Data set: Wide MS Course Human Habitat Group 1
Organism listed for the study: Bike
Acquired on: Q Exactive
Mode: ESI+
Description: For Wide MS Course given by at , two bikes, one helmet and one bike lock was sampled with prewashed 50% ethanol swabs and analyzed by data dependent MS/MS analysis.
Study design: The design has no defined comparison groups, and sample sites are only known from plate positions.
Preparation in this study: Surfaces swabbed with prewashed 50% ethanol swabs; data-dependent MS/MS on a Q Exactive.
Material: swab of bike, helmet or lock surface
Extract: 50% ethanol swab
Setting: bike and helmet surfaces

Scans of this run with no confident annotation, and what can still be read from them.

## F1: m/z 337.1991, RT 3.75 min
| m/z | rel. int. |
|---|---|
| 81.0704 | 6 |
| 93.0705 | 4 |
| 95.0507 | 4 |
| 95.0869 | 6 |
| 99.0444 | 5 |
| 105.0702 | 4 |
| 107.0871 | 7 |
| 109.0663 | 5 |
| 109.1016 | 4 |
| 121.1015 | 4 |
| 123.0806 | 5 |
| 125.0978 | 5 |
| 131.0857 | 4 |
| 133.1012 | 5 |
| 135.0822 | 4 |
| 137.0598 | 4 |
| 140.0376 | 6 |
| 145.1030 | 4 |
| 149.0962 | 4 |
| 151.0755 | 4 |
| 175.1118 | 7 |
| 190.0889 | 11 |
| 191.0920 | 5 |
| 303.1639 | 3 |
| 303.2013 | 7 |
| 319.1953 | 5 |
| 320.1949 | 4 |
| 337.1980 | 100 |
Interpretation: Tentative composition C17H30NaO5+. Another ion of the same compound would help confirm this.

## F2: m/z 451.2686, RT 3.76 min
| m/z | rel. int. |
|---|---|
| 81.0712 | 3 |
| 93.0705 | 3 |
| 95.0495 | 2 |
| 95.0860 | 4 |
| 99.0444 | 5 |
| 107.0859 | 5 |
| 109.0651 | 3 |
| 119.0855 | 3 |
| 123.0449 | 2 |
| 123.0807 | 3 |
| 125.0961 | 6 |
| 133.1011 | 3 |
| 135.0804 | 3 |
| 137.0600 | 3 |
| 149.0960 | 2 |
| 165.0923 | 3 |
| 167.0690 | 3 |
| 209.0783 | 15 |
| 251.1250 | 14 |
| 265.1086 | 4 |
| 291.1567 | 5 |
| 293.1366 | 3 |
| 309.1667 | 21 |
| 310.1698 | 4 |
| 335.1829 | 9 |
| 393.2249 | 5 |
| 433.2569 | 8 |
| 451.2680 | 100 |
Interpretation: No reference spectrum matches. No formula scored well. By mass alone: 135.0804 C9H11O+, 133.1011 C10H13+, 125.0961 C8H13O+, 123.0807 C8H11O+, 123.0449 C7H7O2+, 119.0855 C9H11+, 109.0651 C7H9O+, 107.0859 C8H11+, 99.0444 C5H7O2+, 95.0860 C7H11+, 95.0495 C6H7O+, 93.0705 C7H9+.

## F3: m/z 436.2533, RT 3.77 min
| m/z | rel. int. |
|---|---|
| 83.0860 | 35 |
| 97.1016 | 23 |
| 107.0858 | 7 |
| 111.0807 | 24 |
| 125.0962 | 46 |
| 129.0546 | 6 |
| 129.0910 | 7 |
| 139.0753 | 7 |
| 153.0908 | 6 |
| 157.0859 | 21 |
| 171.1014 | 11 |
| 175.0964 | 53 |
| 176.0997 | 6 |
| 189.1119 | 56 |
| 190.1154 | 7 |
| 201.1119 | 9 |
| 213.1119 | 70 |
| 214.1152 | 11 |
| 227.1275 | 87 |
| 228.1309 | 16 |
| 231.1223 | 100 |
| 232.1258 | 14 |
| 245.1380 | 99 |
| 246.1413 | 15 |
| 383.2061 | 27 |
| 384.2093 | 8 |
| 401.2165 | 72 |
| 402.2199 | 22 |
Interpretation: Tentative composition C20H38NO9+.
Fragment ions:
- 401.2165 C20H33O8+ (loss of H2O + NH3)
- 383.2061 C20H31O7+ (loss of 2 H2O + NH3)
- 245.1380 C12H21O5+
- 231.1223 C11H19O5+
- 227.1275 C12H19O4+
- 213.1119 C11H17O4+
- 201.1119 C10H17O4+
- 189.1119 C9H17O4+
- 175.0964 C8H15O4+
- 171.1014 C9H15O3+
- 157.0859 C8H13O3+
- 153.0908 C9H13O2+
- 139.0753 C8H11O2+
- 129.0910 C7H13O2+
- 129.0546 C6H9O3+
- 125.0962 C8H13O+
- 111.0807 C7H11O+
- 107.0858 C8H11+
- 97.1016 C7H13+
- 83.0860 C6H11+
